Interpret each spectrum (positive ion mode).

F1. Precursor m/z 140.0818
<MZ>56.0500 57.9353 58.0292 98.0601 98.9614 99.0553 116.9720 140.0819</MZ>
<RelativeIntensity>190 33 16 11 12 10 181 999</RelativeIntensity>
C6H10N3O+; most likely C6H9N3O as [M+H]+. No structure assigned. Elutes at 11.7 min.

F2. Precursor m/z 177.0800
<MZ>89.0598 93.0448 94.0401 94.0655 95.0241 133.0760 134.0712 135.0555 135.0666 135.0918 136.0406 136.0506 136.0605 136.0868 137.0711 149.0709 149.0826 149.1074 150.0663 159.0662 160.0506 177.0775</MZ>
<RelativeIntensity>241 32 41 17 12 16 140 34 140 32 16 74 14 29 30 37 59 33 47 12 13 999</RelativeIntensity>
Best ion formula, uncertain: C8H9N4O+. Estimated probability 0.88. Elutes at 11.7 min.
Fragment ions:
  m/z 93.0448 C5H5N2+ (loss of C3H4N2O)
  m/z 94.0401 C4H4N3+ (loss of C4H5NO)
  m/z 94.0655 C6H8N+ (loss of C2HN3O)
  m/z 95.0241 C4H3N2O+ (loss of C4H6N2)
  m/z 134.0712 C7H8N3+ (loss of HNCO)
  m/z 135.0555 C7H7N2O+ (loss of CH2N2)
  m/z 135.0666 C6H7N4+ (loss of C2H2O)
  m/z 136.0506 C6H6N3O+ (loss of C2H3N)
  m/z 137.0711 C7H9N2O+ (loss of CN2)
  m/z 149.0826 C7H9N4+ (loss of CO)
  m/z 150.0663 C7H8N3O+ (loss of HCN)
  m/z 159.0662 C8H7N4+ (loss of H2O)
  m/z 160.0506 C8H6N3O+ (loss of NH3)
  m/z 177.0775 precursor

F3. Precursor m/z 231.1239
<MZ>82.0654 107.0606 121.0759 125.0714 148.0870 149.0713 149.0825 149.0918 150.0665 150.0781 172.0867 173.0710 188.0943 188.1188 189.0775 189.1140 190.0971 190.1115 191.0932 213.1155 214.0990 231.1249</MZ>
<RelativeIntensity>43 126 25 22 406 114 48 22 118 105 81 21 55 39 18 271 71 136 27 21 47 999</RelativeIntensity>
C12H15N4O+; most likely C12H14N4O as [M+H]+. No structure assigned. Estimated probability 0.75. Elutes at 11.7 min.
Fragment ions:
  m/z 82.0654 C5H8N+ (loss of C7H7N3O)
  m/z 107.0606 C6H7N2+ (loss of C6H8N2O)
  m/z 121.0759 C7H9N2+ (loss of C5H6N2O)
  m/z 125.0714 C6H9N2O+ (loss of C6H6N2)
  m/z 148.0870 C8H10N3+ (loss of C4H5NO)
  m/z 149.0713 C8H9N2O+ (loss of C4H6N2)
  m/z 149.0825 C7H9N4+ (loss of C5H6O)
  m/z 150.0665 C7H8N3O+ (loss of C5H7N)
  m/z 150.0781 C8H10N2O+•
  m/z 172.0867 C10H10N3+ (loss of C2H5NO)
  m/z 173.0710 C10H9N2O+ (loss of C2H6N2)
  m/z 188.0943 C11H12N2O+•
  m/z 188.1188 C11H14N3+ (loss of HNCO)
  m/z 189.0775 C9H9N4O+ (loss of C3H6)
  m/z 189.1140 C10H13N4+ (loss of C2H2O)
  m/z 190.0971 C10H12N3O+ (loss of C2H3N)
  m/z 191.0932 C9H11N4O+ (loss of C3H4)
  m/z 231.1249 precursor

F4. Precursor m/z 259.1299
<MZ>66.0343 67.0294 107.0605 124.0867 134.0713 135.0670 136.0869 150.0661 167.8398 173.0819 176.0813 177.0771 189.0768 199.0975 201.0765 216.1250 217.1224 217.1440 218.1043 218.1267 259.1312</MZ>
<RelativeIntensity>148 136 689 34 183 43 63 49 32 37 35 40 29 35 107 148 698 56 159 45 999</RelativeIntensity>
C12H15N6O+; most likely C12H14N6O as [M+H]+. No structure assigned. A better scan would help confirm this. Estimated probability 0.74. Elutes at 11.7 min.
Fragment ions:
  m/z 66.0343 C4H4N+ (loss of C8H11N5O)
  m/z 67.0294 C3H3N2+ (loss of C9H12N4O)
  m/z 107.0605 C6H7N2+ (loss of C6H8N4O)
  m/z 124.0867 C6H10N3+ (loss of C6H5N3O)
  m/z 134.0713 C7H8N3+ (loss of C5H7N3O)
  m/z 135.0670 C6H7N4+ (loss of C6H8N2O)
  m/z 136.0869 C7H10N3+ (loss of C5H5N3O)
  m/z 150.0661 C7H8N3O+ (loss of C5H7N3)
  m/z 173.0819 C9H9N4+ (loss of C3H6N2O)
  m/z 176.0813 C9H10N3O+ (loss of C3H5N3)
  m/z 177.0771 C8H9N4O+ (loss of C4H6N2)
  m/z 189.0768 C9H9N4O+ (loss of C3H6N2)
  m/z 199.0975 C11H11N4+ (loss of CH4N2O)
  m/z 201.0765 C10H9N4O+ (loss of C2H6N2)
  m/z 216.1250 C11H14N5+ (loss of HNCO)
  m/z 218.1043 C10H12N5O+ (loss of C2H3N)
  m/z 259.1312 precursor

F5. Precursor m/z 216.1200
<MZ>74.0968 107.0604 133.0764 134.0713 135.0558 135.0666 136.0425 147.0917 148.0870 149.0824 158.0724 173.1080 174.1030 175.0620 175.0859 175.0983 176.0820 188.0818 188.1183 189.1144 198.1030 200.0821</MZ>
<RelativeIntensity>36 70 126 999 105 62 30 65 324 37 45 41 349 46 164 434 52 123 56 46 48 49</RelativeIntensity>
Fragments with one fitting formula: 134.0713 C7H8N3+, 107.0604 C6H7N2+. Elutes at 11.7 min.

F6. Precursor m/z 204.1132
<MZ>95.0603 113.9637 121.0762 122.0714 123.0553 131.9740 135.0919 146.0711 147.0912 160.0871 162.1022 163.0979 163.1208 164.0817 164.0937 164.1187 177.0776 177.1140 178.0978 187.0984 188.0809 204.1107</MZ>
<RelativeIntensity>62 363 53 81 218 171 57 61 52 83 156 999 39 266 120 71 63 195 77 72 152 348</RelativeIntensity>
Best ion formula, uncertain: C11H14N3O+. The call may need more than this one scan. Elutes at 11.7 min.

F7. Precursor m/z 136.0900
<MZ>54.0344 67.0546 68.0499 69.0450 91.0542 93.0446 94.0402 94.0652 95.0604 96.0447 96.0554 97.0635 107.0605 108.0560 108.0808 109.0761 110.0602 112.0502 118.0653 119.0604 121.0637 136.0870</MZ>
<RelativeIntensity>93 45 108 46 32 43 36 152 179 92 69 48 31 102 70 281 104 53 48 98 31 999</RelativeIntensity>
Fragments with one fitting formula: 91.0542 C7H7+, 67.0546 C5H7+. Elutes at 11.7 min.

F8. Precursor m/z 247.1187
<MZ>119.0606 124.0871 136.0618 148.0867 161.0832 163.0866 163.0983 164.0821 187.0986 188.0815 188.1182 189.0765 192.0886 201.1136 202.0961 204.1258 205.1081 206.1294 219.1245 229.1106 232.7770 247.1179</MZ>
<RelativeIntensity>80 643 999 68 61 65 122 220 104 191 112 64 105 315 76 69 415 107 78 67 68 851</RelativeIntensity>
Composition C12H15N4O2+; not identified further. A better scan would help confirm this. Estimated probability 0.91. Elutes at 11.7 min.
Fragment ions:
  m/z 119.0606 C7H7N2+ (loss of C5H8N2O2)
  m/z 124.0871 C6H10N3+ (loss of C6H5NO2)
  m/z 148.0867 C8H10N3+ (loss of C4H5NO2)
  m/z 163.0866 C9H11N2O+ (loss of C3H4N2O)
  m/z 163.0983 C8H11N4+ (loss of C4H4O2)
  m/z 164.0821 C8H10N3O+ (loss of C4H5NO)
  m/z 187.0986 C10H11N4+ (loss of C2H4O2)
  m/z 188.0815 C10H10N3O+ (loss of C2H5NO)
  m/z 188.1182 C11H14N3+ (loss of CHNO2)
  m/z 189.0765 C9H9N4O+ (loss of C3H6O)
  m/z 192.0886 C10H12N2O2+•
  m/z 201.1136 C11H13N4+ (loss of CH2O2)
  m/z 205.1081 C10H13N4O+ (loss of C2H2O)
  m/z 219.1245 C11H15N4O+ (loss of CO)
  m/z 247.1179 precursor

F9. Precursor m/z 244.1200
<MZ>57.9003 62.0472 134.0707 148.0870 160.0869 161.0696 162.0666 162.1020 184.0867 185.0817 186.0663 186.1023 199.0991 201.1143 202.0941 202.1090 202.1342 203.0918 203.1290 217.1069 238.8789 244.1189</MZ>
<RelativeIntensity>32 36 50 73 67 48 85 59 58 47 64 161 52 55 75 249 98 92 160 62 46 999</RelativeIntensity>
Precursor loses C2H2O to 202.1090, HNCO to 201.1143, CH3NO to 199.0991. Fragments with one fitting formula: 160.0869 C9H10N3+, 148.0870 C8H10N3+. Elutes at 11.8 min.

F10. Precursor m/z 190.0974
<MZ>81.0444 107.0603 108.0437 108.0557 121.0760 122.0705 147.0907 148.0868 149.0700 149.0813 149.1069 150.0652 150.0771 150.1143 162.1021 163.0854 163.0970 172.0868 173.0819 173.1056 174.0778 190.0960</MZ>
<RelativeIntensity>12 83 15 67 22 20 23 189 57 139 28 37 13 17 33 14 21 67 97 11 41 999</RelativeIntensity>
Precursor loses H2O to 172.0868, CO to 162.1021, C2H2O to 148.0868, HNCO to 147.0907. Fragments with one fitting formula: 174.0778 C8H8N5+, 172.0868 C10H10N3+, 162.1021 C9H12N3+, 150.0771 C6H8N5+, 148.0868 C8H10N3+, 121.0760 C7H9N2+, 108.0557 C5H6N3+, 107.0603 C6H7N2+, 81.0444 C4H5N2+. Elutes at 11.8 min.

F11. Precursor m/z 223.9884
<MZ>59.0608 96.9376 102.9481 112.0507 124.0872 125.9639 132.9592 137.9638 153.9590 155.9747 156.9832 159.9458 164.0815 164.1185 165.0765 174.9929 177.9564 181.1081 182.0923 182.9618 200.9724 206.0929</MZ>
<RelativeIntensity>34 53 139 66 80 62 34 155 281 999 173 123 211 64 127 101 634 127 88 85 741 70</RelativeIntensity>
Likely inorganic or metal-containing ion. Estimated probability 0.80. Elutes at 11.8 min.

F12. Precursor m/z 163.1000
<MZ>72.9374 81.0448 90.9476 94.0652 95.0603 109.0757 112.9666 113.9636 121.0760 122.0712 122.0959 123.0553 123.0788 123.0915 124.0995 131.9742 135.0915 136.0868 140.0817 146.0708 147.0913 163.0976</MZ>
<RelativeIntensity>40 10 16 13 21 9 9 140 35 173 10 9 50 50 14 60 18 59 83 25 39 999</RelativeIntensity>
Fragments with one fitting formula: 122.0959 C8H12N+, 94.0652 C6H8N+. Elutes at 11.8 min.

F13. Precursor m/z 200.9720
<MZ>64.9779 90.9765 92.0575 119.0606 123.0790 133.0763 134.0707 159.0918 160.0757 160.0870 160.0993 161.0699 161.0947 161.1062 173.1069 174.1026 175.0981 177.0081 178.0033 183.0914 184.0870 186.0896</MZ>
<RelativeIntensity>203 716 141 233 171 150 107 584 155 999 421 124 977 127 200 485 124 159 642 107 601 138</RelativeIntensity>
Likely inorganic or metal-containing ion. A better scan would help confirm this. Estimated probability 0.78. Elutes at 11.8 min.

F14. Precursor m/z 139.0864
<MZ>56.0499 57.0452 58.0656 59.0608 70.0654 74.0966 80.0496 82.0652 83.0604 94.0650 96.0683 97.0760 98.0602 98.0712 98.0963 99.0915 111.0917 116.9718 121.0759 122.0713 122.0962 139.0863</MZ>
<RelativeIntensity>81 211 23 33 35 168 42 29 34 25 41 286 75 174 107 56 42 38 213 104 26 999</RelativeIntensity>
C7H11N2O+; most likely C7H10N2O as [M+H]+. No structure assigned. Estimated probability 0.81. Elutes at 11.8 min.
Fragment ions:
  m/z 56.0499 C3H6N+ (loss of C4H5NO)
  m/z 57.0452 C2H5N2+ (loss of C5H6O)
  m/z 58.0656 C3H8N+ (loss of C4H3NO)
  m/z 59.0608 C2H7N2+ (loss of C5H4O)
  m/z 70.0654 C4H8N+ (loss of C3H3NO)
  m/z 80.0496 C5H6N+ (loss of C2H5NO)
  m/z 82.0652 C5H8N+ (loss of C2H3NO)
  m/z 83.0604 C4H7N2+ (loss of C3H4O)
  m/z 94.0650 C6H8N+ (loss of CH3NO)
  m/z 97.0760 C5H9N2+ (loss of C2H2O)
  m/z 98.0602 C5H8NO+ (loss of C2H3N)
  m/z 111.0917 C6H11N2+ (loss of CO)
  m/z 121.0759 C7H9N2+ (loss of H2O)
  m/z 139.0863 precursor

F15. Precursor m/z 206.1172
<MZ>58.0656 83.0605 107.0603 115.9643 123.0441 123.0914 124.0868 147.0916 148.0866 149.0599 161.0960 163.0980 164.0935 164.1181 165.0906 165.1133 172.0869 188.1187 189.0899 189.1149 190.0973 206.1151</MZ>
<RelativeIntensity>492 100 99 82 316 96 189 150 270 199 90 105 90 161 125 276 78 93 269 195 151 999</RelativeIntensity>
Precursor loses NH3 to 189.0899, CH3NO to 161.0960. Fragments with one fitting formula: 165.1133 C8H13N4+, 164.1181 C9H14N3+, 163.0980 C8H11N4+, 148.0866 C8H10N3+, 147.0916 C9H11N2+, 123.0441 C7H7O2+, 83.0605 C4H7N2+, 58.0656 C3H8N+. Elutes at 11.8 min.

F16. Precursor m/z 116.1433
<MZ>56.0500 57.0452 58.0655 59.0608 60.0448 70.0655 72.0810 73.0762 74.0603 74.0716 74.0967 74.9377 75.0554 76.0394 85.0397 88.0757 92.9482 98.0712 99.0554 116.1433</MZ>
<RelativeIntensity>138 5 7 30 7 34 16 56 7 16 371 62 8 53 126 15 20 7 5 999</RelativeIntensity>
C7H18N+; most likely C7H17N as [M+H]+. No structure assigned. Elutes at 11.8 min.

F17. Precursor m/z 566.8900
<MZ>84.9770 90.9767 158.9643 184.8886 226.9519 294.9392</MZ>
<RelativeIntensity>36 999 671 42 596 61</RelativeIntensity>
Likely inorganic or metal-containing ion. Estimated probability 0.80. Elutes at 11.8 min.

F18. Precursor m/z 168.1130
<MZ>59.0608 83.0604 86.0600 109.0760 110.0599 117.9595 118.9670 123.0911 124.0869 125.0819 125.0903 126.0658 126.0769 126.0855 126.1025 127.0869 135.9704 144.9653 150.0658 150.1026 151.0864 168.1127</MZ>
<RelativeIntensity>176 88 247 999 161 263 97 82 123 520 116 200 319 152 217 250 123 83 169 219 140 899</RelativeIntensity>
C8H14N3O+; most likely C8H13N3O as [M+H]+. No structure assigned. Estimated probability 0.85. Elutes at 11.8 min.
Fragment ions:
  m/z 59.0608 C2H7N2+ (loss of C6H7NO)
  m/z 83.0604 C4H7N2+ (loss of C4H7NO)
  m/z 86.0600 C4H8NO+ (loss of C4H6N2)
  m/z 109.0760 C6H9N2+ (loss of C2H5NO)
  m/z 110.0599 C6H8NO+ (loss of C2H6N2)
  m/z 123.0911 C7H11N2+ (loss of CH3NO)
  m/z 124.0869 C6H10N3+ (loss of C2H4O)
  m/z 126.0658 C5H8N3O+ (loss of C3H6)
  m/z 126.1025 C6H12N3+ (loss of C2H2O)
  m/z 127.0869 C6H11N2O+ (loss of C2H3N)
  m/z 150.1026 C8H12N3+ (loss of H2O)
  m/z 151.0864 C8H11N2O+ (loss of NH3)
  m/z 168.1127 precursor

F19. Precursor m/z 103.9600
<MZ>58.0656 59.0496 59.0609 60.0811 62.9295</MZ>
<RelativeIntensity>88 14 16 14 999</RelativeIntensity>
Likely inorganic or metal-containing ion. A better scan would help confirm this. Estimated probability 0.78. Elutes at 11.8 min.

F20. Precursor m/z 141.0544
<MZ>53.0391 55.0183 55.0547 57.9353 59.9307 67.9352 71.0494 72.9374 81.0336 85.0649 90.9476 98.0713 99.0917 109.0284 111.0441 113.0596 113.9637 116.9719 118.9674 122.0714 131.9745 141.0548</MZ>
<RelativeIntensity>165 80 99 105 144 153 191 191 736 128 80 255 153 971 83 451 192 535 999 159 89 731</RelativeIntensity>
Best ion formula, uncertain: C7H9O3+. A better scan would help confirm this. Elutes at 11.8 min.

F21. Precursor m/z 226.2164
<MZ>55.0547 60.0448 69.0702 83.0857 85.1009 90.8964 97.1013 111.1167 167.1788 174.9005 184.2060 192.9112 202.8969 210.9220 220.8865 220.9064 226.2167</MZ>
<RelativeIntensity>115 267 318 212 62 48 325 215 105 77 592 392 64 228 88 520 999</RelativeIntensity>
Best ion formula, uncertain: C14H28NO+. Estimated probability 0.81. Elutes at 11.8 min.
Fragment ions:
  m/z 55.0547 C4H7+ (loss of C10H21NO)
  m/z 60.0448 C2H6NO+ (loss of C12H22)
  m/z 69.0702 C5H9+ (loss of C9H19NO)
  m/z 83.0857 C6H11+ (loss of C8H17NO)
  m/z 85.1009 C6H13+ (loss of C8H15NO)
  m/z 97.1013 C7H13+ (loss of C7H15NO)
  m/z 111.1167 C8H15+ (loss of C6H13NO)
  m/z 167.1788 C12H23+ (loss of C2H5NO)
  m/z 184.2060 C12H26N+ (loss of C2H2O)
  m/z 226.2167 precursor

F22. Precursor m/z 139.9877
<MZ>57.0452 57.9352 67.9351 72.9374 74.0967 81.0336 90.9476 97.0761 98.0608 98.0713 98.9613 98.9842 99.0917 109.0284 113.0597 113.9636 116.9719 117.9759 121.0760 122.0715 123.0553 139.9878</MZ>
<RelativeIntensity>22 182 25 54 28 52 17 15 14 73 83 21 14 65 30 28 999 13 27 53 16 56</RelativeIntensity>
Likely nickel adduct ion: NiC4H6N2+. Estimated probability 0.60. Elutes at 11.9 min.

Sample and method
Sample origin: Homo sapiens
MS platform: Q Exactive
Sample metadata: time: 19:00 h; material: saliva; extract: 80% methanol
Study: SEED - Saliva Dataset
